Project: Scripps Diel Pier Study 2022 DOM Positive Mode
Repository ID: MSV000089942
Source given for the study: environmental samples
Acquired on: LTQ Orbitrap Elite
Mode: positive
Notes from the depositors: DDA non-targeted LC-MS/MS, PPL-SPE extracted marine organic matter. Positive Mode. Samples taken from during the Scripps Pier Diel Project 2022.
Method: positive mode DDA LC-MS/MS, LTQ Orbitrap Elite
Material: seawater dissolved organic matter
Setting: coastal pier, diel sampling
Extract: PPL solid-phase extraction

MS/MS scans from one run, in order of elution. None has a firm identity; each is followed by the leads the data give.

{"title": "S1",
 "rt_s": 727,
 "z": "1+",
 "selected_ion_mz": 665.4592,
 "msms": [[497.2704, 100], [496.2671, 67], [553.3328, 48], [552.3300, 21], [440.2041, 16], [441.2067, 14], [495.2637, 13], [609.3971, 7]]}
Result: Best ion formula, uncertain: C42H64O4P+. What was isolated is the M+2 isotope of that ion.

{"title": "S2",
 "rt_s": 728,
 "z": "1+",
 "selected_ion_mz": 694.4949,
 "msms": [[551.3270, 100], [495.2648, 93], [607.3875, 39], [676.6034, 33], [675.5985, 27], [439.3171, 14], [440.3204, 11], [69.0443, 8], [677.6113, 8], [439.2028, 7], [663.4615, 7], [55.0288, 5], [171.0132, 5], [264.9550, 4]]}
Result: By mass alone: 69.0443 C3H5N2+, 55.0288 C2H3N2+. No formula scored well. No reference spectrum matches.

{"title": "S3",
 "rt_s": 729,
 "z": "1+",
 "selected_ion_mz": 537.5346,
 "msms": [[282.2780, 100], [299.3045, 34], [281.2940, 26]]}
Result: Likely N-[2-(hexadecanoylamino)ethyl]hexadecanamide, CCCCCCCCCCCCCCCC(=O)NCCNC(=O)CCCCCCCCCCCCCCC or a close isomer (C34H68N2O2, [M+H]+). Class: Fatty Acyls. Confidence 0.73.
Chance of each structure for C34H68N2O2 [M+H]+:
  0.73 N-[2-(hexadecanoylamino)ethyl]hexadecanamide, CCCCCCCCCCCCCCCC(=O)NCCNC(=O)CCCCCCCCCCCCCCC
  0.04 2-hexyl-N-[2-(2-hexyldecanoylamino)ethyl]decanamide, CCCCCCCCC(CCCCCC)C(=O)NCCNC(=O)C(CCCCCC)CCCCCCCC
  0.23 not listed
Fragment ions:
  m/z 281.2940 C18H37N2+
  m/z 282.2780 C18H36NO+
  m/z 299.3045 C18H39N2O+

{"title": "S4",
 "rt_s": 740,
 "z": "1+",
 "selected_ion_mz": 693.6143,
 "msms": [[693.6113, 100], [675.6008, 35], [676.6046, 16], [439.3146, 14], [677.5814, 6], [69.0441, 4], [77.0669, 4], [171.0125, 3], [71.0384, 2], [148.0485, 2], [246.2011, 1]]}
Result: Neutral losses: H2O to 675.6008. By mass alone: 69.0441 C3H5N2+. No formula scored well. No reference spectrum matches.

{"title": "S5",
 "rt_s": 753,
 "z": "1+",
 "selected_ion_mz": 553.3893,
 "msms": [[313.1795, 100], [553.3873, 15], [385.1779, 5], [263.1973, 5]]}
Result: Likely CCCCCCCCCCCCOC(=O)CCSCCC(=O)OCCCCCCC(O)CCCCC or a close isomer (C30H58O5S, [M+Na]+). Another ion of the same compound would help confirm this. Confidence 0.81.
Fragment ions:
  m/z 263.1973 C15H28NaO2+
  m/z 313.1795 C15H30NaO3S+
  m/z 553.3873 C30H58NaO5S+ (precursor)

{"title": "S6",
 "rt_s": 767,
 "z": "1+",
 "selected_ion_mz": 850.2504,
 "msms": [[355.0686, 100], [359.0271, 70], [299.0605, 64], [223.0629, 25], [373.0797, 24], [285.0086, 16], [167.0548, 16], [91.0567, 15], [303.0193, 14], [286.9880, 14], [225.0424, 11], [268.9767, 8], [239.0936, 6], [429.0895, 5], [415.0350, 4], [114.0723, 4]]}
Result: Likely siloxane background ion. Confidence 0.95.

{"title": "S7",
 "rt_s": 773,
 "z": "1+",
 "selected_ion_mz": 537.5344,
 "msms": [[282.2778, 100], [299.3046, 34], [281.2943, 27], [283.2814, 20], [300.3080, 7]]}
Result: Tentatively N-[2-(hexadecanoylamino)ethyl]hexadecanamide, CCCCCCCCCCCCCCCC(=O)NCCNC(=O)CCCCCCCCCCCCCCC or a related isomer (C34H68N2O2, [M+H]+). Confidence 0.68.
Chance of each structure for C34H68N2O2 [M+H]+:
  0.68 N-[2-(hexadecanoylamino)ethyl]hexadecanamide, CCCCCCCCCCCCCCCC(=O)NCCNC(=O)CCCCCCCCCCCCCCC
  0.32 not listed
Fragment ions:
  m/z 281.2943 C18H37N2+
  m/z 282.2778 C18H36NO+
  m/z 299.3046 C18H39N2O+

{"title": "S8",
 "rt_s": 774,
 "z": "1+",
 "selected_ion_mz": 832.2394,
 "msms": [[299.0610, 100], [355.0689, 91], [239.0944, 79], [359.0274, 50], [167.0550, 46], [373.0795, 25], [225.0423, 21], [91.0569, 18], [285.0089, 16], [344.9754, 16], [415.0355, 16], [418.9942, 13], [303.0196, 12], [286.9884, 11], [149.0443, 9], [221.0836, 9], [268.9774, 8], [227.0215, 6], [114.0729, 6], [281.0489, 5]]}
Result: Likely siloxane background ion. Confidence 0.95.
